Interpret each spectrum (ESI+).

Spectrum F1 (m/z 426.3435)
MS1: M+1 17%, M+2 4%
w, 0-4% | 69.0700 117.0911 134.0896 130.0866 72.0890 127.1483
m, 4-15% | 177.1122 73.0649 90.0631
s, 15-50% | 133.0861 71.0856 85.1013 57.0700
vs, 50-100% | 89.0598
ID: Tentatively CCCCCCCCCOCCOCCOCCOCCOCCOCCO or a related isomer (C21H44O7, [M+NH4]+). Class: Organooxygen compounds. Confidence 0.52. Observed at 10.5 min. Collision energy 35.
Candidates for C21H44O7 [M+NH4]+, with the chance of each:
- CCCCCCCCCOCCOCCOCCOCCOCCOCCO (0.37)
- CC(C)CCCCCCOCCOCCOCCOCCOCCOCCO (in silico) (0.04)
- something else (0.59)
Peak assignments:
- 57.0700 C4H9+
- 71.0856 C5H11+
- 73.0649 C4H9O+
- 85.1013 C6H13+
- 89.0598 C4H9O2+
- 133.0861 C6H13O3+
- 177.1122 C8H17O4+

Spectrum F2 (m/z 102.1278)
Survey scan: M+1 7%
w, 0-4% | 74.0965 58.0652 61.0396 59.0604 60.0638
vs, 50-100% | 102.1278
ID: C6H16N+; most likely C6H15N as [M+H]+. No structure assigned. Class: Organonitrogen compounds. Confidence 0.78. Observed at 10.5 min. Collision energy 35.
Candidates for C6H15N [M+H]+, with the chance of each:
- Triethylamine, CCN(CC)CC (0.49)
- hexylamine, CCCCCCN (0.14)
- 1,3-Dimethylbutylamine, CC(C)CC(C)N (0.03)
- something else (0.34)
Peak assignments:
- 58.0652 C3H8N+ loss of C3H8
- 74.0965 C4H12N+ loss of C2H4
- 102.1278 C6H16N+ (precursor)

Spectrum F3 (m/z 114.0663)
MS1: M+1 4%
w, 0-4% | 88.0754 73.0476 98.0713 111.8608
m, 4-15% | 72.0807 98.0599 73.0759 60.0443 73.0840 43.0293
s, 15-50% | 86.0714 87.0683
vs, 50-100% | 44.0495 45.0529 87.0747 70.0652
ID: Tentatively Creatinine, CN1CC(=O)NC1=N or a related isomer (C4H7N3O, [M+H]+). Much of the strong signal is not assigned to this ion. Observed at 10.5 min. Collision energy 35.

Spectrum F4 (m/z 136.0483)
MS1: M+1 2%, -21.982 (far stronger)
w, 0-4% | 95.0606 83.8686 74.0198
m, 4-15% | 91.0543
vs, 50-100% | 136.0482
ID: Ion formula C4H7N3NaO+; adduct and structure open. Another ion of the same compound would help confirm this. Observed at 10.5 min. Collision energy 35.

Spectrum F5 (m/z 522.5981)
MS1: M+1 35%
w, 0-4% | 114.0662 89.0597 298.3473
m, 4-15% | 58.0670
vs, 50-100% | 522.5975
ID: Ion formula C36H76N+; adduct and structure open. This scan alone may not settle the call. Observed at 10.5 min. Collision energy 35.

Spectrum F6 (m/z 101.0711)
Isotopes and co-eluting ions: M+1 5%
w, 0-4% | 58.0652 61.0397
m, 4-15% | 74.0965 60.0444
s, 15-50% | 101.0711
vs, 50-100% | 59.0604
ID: C4H9N2O+; most likely C4H8N2O as [M+H]+. No structure assigned. Confidence 0.78. Observed at 10.5 min. Collision energy 35.
Candidates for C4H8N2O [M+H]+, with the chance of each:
- N-(1-aminoethenyl)acetamide, C=C(N)NC(C)=O (0.09)
- N-(methyliminomethyl)acetamide, CN=CNC(C)=O (0.07)
- something else (0.84)
Peak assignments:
- 59.0604 C2H7N2+ loss of C2H2O
- 60.0444 C2H6NO+ loss of C2H3N
- 101.0711 C4H9N2O+ (precursor)

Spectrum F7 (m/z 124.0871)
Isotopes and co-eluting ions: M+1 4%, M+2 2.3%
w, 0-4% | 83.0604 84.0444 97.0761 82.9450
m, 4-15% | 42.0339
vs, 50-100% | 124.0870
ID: C6H10N3+; most likely C6H9N3 as [M+H]+. No structure assigned. Confidence 0.86. Observed at 10.5 min. Collision energy 35.
Candidates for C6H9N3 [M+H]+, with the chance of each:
- 2,4,6-trimethyl-1,3,5-triazine, Cc1nc(C)nc(C)n1 (0.31)
- something else (0.69)
Peak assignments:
- 42.0339 C2H4N+ loss of C4H6N2
- 83.0604 C4H7N2+ loss of C2H3N
- 97.0761 C5H9N2+ loss of HCN
- 124.0870 C6H10N3+ (precursor)

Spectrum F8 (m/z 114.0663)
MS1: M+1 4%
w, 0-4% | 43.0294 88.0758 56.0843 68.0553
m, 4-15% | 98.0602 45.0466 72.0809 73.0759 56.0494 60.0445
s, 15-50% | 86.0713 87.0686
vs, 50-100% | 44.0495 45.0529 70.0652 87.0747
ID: Tentatively Creatinine, CN1CC(=O)NC1=N or a related isomer (C4H7N3O, [M+H]+). Much of the strong signal is not assigned to this ion. Observed at 10.6 min. Collision energy 35.

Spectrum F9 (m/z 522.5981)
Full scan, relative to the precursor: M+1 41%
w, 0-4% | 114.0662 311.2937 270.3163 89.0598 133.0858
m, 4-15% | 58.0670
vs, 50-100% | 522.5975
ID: Ion formula C36H76N+; adduct and structure open. This scan alone may not settle the call. Observed at 10.6 min. Collision energy 35.

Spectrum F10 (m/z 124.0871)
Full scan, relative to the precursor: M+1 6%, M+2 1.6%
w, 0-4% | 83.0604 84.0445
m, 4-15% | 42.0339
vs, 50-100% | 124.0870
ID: C6H10N3+; most likely C6H9N3 as [M+H]+. No structure assigned. Confidence 0.86. Observed at 10.6 min. Collision energy 35.
Candidates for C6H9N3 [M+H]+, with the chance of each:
- 2,4,6-trimethyl-1,3,5-triazine, Cc1nc(C)nc(C)n1 (0.31)
- something else (0.69)
Peak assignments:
- 42.0339 C2H4N+ loss of C4H6N2
- 83.0604 C4H7N2+ loss of C2H3N
- 124.0870 C6H10N3+ (precursor)

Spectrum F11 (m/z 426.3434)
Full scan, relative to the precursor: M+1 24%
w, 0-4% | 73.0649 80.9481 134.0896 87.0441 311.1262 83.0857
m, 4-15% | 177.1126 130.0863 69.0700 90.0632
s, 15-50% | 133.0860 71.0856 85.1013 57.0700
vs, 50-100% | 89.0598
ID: Tentatively CCCCCCCCCOCCOCCOCCOCCOCCOCCO or a related isomer (C21H44O7, [M+NH4]+). Class: Organooxygen compounds. Confidence 0.52. Observed at 10.6 min. Collision energy 35.
Candidates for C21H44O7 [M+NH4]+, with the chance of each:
- CCCCCCCCCOCCOCCOCCOCCOCCOCCO (0.37)
- CC(C)CCCCCCOCCOCCOCCOCCOCCOCCO (in silico) (0.04)
- something else (0.59)
Peak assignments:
- 57.0700 C4H9+
- 69.0700 C5H9+
- 71.0856 C5H11+
- 85.1013 C6H13+
- 89.0598 C4H9O2+
- 133.0860 C6H13O3+
- 177.1126 C8H17O4+

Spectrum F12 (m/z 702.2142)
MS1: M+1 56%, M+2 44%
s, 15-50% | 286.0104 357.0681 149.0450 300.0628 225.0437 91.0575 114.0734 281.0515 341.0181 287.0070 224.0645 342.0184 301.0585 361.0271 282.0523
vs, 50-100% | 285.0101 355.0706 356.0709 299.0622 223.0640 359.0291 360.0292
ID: By mass alone: 149.0450 C5H9O5+. Observed at 10.6 min. Collision energy 35.

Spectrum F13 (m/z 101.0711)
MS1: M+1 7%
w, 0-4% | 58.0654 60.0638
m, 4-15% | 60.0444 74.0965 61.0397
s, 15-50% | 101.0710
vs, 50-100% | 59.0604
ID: C4H9N2O+; most likely C4H8N2O as [M+H]+. No structure assigned. Class: Carboxylic acids and derivatives. Confidence 0.82. Observed at 10.6 min. Collision energy 35.
Candidates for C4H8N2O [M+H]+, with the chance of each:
- N-(1-aminoethylidene)acetamide, CC(=O)N=C(C)N (0.20)
- N-(methyliminomethyl)acetamide, CN=CNC(C)=O (0.05)
- something else (0.75)
Peak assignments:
- 59.0604 C2H7N2+ loss of C2H2O
- 60.0444 C2H6NO+ loss of C2H3N
- 101.0710 C4H9N2O+ (precursor)

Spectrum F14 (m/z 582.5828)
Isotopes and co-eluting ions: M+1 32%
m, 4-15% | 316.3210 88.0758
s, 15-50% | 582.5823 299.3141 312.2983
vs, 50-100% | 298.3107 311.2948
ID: Tentative formulas, best first: C37H76NO3+, score 0.89. The first would be C37H75NO3 as [M+H]+. If C37H76NO3+: assigned ions: 316.3210 C19H42NO2+, 311.2948 C20H39O2+, 298.3107 C19H40NO+, 88.0758 C4H10NO+. Observed at 10.6 min. Collision energy 35.

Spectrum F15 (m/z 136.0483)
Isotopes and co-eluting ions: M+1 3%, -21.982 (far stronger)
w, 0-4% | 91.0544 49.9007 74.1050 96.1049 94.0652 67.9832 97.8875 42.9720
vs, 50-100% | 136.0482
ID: Ion formula C4H7N3NaO+; adduct and structure open. Another ion of the same compound would help confirm this. Observed at 10.6 min. Collision energy 35.

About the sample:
MS platform: Thermo Orbitrap Exploris 480
Run type: pooled QC
This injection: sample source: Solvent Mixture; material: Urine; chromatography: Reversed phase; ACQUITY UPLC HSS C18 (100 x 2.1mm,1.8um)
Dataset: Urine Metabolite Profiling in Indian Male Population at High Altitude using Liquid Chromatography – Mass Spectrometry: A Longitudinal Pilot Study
